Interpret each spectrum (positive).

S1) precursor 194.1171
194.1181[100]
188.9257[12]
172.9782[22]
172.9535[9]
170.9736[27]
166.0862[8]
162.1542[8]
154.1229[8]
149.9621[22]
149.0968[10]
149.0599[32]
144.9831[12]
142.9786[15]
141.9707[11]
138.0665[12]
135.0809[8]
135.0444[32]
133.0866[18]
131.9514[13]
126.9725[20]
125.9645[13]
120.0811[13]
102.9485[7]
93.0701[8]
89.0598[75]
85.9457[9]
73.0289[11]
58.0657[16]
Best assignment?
Ion formula C11H16NO2+; adduct and structure open. tR 93 s.

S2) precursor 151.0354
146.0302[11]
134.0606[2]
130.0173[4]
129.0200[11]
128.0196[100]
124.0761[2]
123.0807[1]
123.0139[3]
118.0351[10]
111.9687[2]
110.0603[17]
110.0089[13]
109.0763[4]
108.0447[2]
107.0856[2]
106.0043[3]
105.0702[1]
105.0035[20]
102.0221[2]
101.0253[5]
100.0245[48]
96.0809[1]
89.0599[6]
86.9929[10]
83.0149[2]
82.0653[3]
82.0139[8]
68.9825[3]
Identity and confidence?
Reads as magnesium adduct ion (MgC5H7N2O2+). (p = 0.79). tR 93 s.

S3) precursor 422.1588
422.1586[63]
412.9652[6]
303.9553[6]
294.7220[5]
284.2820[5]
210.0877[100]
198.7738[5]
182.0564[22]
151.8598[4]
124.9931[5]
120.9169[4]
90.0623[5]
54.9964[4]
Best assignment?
Ion C19H25ClN5O4+, likely [M+H]+ of C19H24ClN5O4; structure open. A better scan would help confirm this. (p = 0.78). tR 96 s.
Candidates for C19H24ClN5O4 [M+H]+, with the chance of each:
  O=c1n(CCCN2CCN(c3ccc(O)c(Cl)c3)CC2)nc2n1C=CC(O)C2O: 0.36
  none of these: 0.64
Peak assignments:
  422.1586 C19H25ClN5O4+ precursor
  210.0877 C9H12N3O3+
  182.0564 C7H8N3O3+

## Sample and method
Source: Homo sapiens
MS platform: Q Exactive
Preparation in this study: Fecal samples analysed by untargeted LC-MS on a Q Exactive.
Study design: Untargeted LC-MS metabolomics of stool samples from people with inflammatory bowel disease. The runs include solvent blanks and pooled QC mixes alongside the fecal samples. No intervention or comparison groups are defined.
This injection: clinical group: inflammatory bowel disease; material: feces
Dataset: IBD Stool Samples Metabolomics
MassIVE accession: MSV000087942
